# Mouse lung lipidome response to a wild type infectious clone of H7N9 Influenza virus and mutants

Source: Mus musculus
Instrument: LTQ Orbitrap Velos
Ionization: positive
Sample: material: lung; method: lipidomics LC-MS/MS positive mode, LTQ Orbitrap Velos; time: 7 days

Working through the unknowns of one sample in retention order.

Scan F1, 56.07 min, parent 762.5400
up to 5% | 186.0836
5 to 25% | 185.0743 607.4648 [C33H68O7P+]
25 to 60% | 184.0544
over 60% | 663.5337 [C44H71O4+ loss of H6NO3P]
Assignment: Ion formula probably C44H77NO7P+. A better scan would help confirm this. (p = 0.76)

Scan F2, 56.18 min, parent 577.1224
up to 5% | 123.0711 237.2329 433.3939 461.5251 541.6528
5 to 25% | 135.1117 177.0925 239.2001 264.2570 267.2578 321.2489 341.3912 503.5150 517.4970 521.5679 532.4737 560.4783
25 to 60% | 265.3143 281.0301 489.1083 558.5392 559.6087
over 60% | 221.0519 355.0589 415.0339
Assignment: Reads as siloxane background ion. A better scan would help confirm this. (p = 0.93)

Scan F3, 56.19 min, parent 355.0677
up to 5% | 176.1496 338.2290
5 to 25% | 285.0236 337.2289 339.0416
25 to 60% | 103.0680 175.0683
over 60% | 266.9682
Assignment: Reads as siloxane background ion. A better scan would help confirm this. (p = 0.93)

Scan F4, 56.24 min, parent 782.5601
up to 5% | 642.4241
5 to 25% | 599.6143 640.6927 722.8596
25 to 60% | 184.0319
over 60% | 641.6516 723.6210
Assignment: Composition C42H82NNaO8P+; not identified further. A better scan would help confirm this. Much of the strong signal is not assigned to this ion.

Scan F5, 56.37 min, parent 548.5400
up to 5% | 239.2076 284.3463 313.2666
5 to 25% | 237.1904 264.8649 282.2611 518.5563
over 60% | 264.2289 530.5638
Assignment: Composition C36H70NO2+; not identified further. A better scan would help confirm this. Much of the strong signal is not assigned to this ion.

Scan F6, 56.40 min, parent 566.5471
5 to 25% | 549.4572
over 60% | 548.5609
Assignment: Ion formula probably C36H72NO3+. Much of the strong signal is not assigned to this ion.

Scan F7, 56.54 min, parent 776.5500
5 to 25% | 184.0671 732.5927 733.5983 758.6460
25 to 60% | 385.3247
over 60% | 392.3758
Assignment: Composition C45H79NO7P+; not identified further. A better scan would help confirm this. Much of the strong signal is not assigned to this ion.

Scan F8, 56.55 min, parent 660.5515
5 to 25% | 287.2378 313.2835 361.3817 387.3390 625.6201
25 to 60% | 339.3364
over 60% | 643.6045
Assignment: Composition C41H74NO5+; not identified further. A better scan would help confirm this. Much of the strong signal is not assigned to this ion.

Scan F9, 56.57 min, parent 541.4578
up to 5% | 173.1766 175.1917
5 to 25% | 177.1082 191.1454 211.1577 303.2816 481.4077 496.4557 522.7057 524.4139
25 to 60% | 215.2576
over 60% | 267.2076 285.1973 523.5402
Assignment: Composition C36H61O3+; not identified further. A better scan would help confirm this. Much of the strong signal is not assigned to this ion.

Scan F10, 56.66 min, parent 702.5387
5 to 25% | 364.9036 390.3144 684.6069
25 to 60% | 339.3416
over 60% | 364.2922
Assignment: Composition C39H77NO7P+; not identified further. A better scan would help confirm this.

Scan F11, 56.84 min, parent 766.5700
up to 5% | 183.9972 378.9925 406.3167 723.5288 [C42H76O7P+ loss of C2H5N]
5 to 25% | 625.5643 [C39H78O3P+] 748.5818
25 to 60% | 389.2981 707.5641
over 60% | 378.2530
Assignment: Ion formula probably C44H81NO7P+. (p = 0.73)

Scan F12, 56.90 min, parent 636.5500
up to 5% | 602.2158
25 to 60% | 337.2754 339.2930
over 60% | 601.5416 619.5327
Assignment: Ion formula probably C39H74NO5+.

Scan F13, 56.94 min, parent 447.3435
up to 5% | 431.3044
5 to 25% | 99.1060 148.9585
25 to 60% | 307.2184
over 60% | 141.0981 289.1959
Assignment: Ion formula probably C28H47O4+. A better scan would help confirm this. Much of the strong signal is not assigned to this ion.

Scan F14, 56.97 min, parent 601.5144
up to 5% | 91.0539 [C7H7+] 105.0694 [C8H9+] 111.0801 [C7H11O+] 139.1111 [C9H15O+] 165.1628 [C12H21+] 177.1626 [C13H21+] 189.1626 [C14H21+] 264.2671 339.2878 [C21H39O3+]
5 to 25% | 93.0695 [C7H9+] 97.1008 [C7H13+] 107.0851 [C8H11+] 111.1163 [C8H15+] 119.0850 [C9H11+] 121.1006 [C9H13+] 123.1162 [C9H15+] 133.1004 [C10H13+] 135.1161 [C10H15+] 137.1318 [C10H17+] 147.1160 [C11H15+] 149.1317 [C11H17+] 151.1473 [C11H19+] 161.1316 [C12H17+] 163.1472 [C12H19+] 175.1471 [C13H19+] 245.2250 [C18H29+] 247.2407 [C18H31+] 262.2515 263.2360 [C18H31O+] 265.2518 [C18H33O+] 509.4691 [C36H61O+ loss of C3H8O3] 527.4796 [C36H63O2+ loss of C3H6O2] 545.4902 [C36H65O3+ loss of C3H4O]
25 to 60% | 95.0852 [C7H11+] 109.1007 [C8H13+]
over 60% | 601.5156 [C39H69O4+ (precursor)]
Assignment: Ion formula probably C39H69O4+. (p = 0.85)

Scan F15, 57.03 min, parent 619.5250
up to 5% | 139.1108 [C9H15O+]
5 to 25% | 93.0694 [C7H9+] 97.1007 [C7H13+] 107.0850 [C8H11+] 111.1162 [C8H15+] 119.0848 [C9H11+] 121.1005 [C9H13+] 123.1161 [C9H15+] 125.0953 [C8H13O+] 133.1004 [C10H13+] 135.1161 [C10H15+] 137.1317 [C10H17+] 147.1159 [C11H15+] 149.1316 [C11H17+] 151.1472 [C11H19+] 161.1313 [C12H17+] 163.1470 [C12H19+] 165.1629 [C12H21+] 175.1470 [C13H19+] 177.1626 [C13H21+] 189.1622 [C14H21+] 245.2246 [C18H29+] 263.2352 [C18H31O+] 265.2510 [C18H33O+] 277.2509 [C19H33O+] 291.2663 [C20H35O+] 337.2714 [C21H37O3+] 339.2875 [C21H39O3+] 509.4690 [C36H61O+] 583.5060 [C39H67O3+ loss of 2 H2O]
25 to 60% | 95.0851 [C7H11+] 109.1006 [C8H13+] 601.5151 [C39H69O4+ loss of H2O]
over 60% | 527.4788 [C36H63O2+ loss of C3H8O3] 545.4897 [C36H65O3+ loss of C3H6O2] 619.5253 [C39H71O5+ (precursor)]
Assignment: C39H71O5+; most likely C39H70O5 as [M+H]+. No structure assigned. (p = 0.85)
